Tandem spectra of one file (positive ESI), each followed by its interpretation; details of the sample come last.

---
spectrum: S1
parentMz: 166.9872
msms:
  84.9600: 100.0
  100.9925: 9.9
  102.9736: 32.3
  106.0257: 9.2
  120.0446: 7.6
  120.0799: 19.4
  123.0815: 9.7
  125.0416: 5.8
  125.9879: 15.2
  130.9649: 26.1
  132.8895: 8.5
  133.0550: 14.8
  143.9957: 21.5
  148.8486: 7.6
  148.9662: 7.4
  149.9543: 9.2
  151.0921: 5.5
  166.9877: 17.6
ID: Reads as inorganic or metal-containing ion. (p = 0.80). RT = 0.6 min

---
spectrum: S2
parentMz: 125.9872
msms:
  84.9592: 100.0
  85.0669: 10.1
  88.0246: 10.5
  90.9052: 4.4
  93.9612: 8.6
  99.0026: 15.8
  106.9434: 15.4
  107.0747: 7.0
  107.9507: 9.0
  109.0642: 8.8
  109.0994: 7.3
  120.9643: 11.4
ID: Reads as inorganic or metal-containing ion. A better scan would help confirm this. (p = 0.59). RT = 0.4 min

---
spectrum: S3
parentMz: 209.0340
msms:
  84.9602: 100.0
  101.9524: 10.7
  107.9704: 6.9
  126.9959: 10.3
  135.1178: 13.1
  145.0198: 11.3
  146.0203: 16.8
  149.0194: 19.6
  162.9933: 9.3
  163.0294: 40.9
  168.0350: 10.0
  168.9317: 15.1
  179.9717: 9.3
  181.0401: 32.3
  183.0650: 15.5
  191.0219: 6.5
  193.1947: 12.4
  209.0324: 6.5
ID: Neutral losses: CO to 181.0401, CH2O2 to 163.0294. RT = 0.8 min

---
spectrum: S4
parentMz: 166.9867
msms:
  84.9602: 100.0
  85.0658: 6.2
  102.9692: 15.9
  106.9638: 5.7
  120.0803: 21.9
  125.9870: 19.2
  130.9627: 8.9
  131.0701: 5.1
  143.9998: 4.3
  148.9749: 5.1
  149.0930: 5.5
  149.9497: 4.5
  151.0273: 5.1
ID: Reads as inorganic or metal-containing ion. (p = 0.80). RT = 0.8 min

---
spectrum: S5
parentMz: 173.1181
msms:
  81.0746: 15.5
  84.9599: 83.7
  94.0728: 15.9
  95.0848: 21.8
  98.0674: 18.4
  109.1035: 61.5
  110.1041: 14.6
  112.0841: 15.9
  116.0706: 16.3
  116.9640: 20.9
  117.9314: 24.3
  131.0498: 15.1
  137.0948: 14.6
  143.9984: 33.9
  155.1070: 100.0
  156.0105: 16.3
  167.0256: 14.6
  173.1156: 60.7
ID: Neutral losses: H2O to 155.1070. Low-mass fragments fit 155.1070 C9H15O2+, 95.0848 C7H11+. RT = 0.5 min

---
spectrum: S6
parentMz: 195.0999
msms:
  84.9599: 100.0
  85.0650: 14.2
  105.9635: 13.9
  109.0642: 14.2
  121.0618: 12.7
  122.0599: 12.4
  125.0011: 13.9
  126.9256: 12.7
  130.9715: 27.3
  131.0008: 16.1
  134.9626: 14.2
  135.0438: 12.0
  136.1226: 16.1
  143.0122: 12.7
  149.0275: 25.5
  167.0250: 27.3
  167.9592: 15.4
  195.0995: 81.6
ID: Best ion formula, uncertain: C9H16NaO3+. A better scan would help confirm this. Much of the strong signal is not assigned to this ion. RT = 0.3 min

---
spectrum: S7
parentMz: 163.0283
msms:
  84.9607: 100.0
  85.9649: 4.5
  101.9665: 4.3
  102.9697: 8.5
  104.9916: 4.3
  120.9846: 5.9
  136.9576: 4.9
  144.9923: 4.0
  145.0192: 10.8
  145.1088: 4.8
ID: Reads as inorganic or metal-containing ion. (p = 0.80). RT = 0.4 min

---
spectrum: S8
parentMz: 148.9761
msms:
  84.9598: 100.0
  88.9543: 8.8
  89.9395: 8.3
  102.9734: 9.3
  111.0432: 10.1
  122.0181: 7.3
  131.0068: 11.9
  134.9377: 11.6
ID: Likely iron adduct ion: FeC2H7NO3+. A better scan would help confirm this. (p = 0.94). RT = 0.7 min

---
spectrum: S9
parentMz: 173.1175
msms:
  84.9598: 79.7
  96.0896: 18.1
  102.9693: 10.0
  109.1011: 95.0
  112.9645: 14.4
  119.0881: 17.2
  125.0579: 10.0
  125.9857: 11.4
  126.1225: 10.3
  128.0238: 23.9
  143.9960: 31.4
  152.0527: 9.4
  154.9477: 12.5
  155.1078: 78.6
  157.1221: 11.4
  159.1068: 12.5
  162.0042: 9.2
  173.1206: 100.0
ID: Neutral losses: H2O to 155.1078, CH2O2 + H2O to 109.1011. Low-mass fragments fit 109.1011 C8H13+. RT = 0.6 min

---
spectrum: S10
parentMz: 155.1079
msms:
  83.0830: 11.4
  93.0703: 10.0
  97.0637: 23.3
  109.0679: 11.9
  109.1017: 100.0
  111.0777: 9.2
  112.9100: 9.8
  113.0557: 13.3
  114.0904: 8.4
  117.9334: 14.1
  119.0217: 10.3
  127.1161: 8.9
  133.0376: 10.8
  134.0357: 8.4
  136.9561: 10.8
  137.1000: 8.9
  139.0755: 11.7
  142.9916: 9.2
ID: Neutral losses: CH2O2 to 109.1017. Low-mass fragments fit 109.1017 C8H13+, 93.0703 C7H9+. RT = 0.8 min

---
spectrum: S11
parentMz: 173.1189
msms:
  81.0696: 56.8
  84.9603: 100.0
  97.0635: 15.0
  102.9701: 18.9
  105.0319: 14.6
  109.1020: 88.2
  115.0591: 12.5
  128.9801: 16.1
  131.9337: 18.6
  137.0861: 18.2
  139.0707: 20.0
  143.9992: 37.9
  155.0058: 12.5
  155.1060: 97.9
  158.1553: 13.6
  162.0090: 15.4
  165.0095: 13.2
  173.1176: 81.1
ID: Neutral losses: CH2O2 + H2O to 109.1020. Low-mass fragments fit 109.1020 C8H13+, 81.0696 C6H9+. RT = 0.5 min

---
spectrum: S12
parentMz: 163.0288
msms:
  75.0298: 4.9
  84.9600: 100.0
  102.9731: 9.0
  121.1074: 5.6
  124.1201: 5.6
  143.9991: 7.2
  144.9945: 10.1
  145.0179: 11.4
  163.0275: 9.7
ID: Reads as inorganic or metal-containing ion. (p = 0.80). RT = 1.0 min

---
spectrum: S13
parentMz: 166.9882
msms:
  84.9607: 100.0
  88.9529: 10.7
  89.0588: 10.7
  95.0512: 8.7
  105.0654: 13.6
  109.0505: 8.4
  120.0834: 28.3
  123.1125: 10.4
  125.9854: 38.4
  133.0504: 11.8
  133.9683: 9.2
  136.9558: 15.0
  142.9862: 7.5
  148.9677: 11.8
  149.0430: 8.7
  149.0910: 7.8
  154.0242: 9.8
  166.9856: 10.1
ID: Reads as inorganic or metal-containing ion. A better scan would help confirm this. (p = 0.73). RT = 0.7 min

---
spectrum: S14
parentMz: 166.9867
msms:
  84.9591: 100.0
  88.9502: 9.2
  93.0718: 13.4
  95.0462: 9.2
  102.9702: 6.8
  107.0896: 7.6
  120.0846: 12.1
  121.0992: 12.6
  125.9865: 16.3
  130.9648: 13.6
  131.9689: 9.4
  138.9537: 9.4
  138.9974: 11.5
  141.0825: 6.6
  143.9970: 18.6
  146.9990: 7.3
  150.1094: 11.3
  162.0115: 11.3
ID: Reads as inorganic or metal-containing ion. A better scan would help confirm this. (p = 0.78). RT = 0.7 min

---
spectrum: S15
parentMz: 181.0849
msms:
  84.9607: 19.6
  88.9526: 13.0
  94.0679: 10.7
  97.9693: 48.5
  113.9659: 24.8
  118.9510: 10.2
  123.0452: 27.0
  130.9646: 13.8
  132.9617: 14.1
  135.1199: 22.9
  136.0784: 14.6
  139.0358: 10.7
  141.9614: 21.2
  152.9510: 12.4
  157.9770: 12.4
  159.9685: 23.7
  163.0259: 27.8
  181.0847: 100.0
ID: Best ion formula, uncertain: C10H13O3+. The call may need more than this one scan. Much of the strong signal is not assigned to this ion. RT = 0.3 min

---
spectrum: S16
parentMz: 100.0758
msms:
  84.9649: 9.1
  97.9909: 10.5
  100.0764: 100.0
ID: Composition C5H10NO+; not identified further. A better scan would help confirm this. RT = 0.6 min

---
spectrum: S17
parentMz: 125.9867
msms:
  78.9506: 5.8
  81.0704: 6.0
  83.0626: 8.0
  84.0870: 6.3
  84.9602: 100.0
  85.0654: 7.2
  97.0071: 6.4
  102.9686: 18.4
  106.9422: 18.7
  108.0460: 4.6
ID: Likely calcium adduct ion: CaC3H4NO2+. A better scan would help confirm this. (p = 0.87). RT = 0.4 min

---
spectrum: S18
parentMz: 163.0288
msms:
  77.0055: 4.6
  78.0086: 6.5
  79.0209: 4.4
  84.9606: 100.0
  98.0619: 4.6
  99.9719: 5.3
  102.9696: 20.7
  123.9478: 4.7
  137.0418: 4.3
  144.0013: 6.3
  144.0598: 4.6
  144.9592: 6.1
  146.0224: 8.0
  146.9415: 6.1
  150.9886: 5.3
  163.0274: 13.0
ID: Reads as inorganic or metal-containing ion. (p = 0.80). RT = 0.9 min

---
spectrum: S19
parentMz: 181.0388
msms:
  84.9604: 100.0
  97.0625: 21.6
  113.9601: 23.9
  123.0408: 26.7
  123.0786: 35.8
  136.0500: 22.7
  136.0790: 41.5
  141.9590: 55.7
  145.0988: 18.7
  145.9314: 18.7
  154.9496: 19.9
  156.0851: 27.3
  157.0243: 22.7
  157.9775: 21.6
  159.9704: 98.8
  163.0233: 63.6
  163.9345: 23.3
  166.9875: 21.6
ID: Reads as inorganic or metal-containing ion. A better scan would help confirm this. (p = 0.78). RT = 0.4 min

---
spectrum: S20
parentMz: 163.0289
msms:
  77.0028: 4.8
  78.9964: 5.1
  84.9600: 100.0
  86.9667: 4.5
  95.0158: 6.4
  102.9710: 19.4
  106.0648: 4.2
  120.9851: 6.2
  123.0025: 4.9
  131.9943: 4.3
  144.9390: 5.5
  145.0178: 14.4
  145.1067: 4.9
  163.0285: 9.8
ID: Reads as inorganic or metal-containing ion. (p = 0.80). RT = 1.0 min

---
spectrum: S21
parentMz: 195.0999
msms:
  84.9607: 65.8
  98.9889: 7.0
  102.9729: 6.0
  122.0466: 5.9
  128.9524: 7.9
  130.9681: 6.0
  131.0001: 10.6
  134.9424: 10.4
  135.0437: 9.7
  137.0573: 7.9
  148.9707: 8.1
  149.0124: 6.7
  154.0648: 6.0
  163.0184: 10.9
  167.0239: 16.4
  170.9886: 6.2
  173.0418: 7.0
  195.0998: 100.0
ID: Best ion formula, uncertain: C9H16NaO3+. A better scan would help confirm this. RT = 0.3 min

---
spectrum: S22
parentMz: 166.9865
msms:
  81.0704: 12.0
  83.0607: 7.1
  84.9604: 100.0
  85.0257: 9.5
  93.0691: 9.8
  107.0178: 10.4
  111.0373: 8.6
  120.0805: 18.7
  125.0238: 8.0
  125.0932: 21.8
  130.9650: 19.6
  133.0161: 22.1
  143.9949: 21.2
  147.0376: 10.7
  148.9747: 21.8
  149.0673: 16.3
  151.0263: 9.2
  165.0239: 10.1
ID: Reads as inorganic or metal-containing ion. A better scan would help confirm this. (p = 0.78). RT = 0.6 min

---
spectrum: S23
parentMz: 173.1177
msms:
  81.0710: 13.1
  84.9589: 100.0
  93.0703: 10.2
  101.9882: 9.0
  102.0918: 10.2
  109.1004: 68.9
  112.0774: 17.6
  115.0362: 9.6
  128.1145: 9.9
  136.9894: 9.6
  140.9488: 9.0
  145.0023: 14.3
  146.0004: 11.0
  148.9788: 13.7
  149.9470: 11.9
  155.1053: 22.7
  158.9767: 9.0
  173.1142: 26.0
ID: Likely formula C9H16O3 ([M+H]+, ion C9H17O3+). RT = 0.5 min

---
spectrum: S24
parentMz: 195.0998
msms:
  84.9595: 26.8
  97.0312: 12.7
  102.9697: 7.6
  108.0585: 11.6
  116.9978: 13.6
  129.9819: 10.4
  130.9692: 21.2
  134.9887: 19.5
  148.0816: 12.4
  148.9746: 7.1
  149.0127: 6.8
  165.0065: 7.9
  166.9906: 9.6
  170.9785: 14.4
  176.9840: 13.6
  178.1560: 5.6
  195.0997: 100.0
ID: Best ion formula, uncertain: C9H16NaO3+. Another ion of the same compound would help confirm this. Much of the strong signal is not assigned to this ion. RT = 0.9 min

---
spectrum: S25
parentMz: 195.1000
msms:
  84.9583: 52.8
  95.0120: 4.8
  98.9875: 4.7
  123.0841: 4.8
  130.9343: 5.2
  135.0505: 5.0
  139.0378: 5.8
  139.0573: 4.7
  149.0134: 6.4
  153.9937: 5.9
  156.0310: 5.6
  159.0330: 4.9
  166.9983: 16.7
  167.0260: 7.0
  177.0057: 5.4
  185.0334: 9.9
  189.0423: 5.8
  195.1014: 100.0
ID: Neutral losses: C4H8 to 139.0378. Low-mass fragments fit 95.0120 C5H3O2+. RT = 0.3 min

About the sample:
MS platform: maXis 4G
Run type: blank
Study: Nobel twin study blood plasma
Accession: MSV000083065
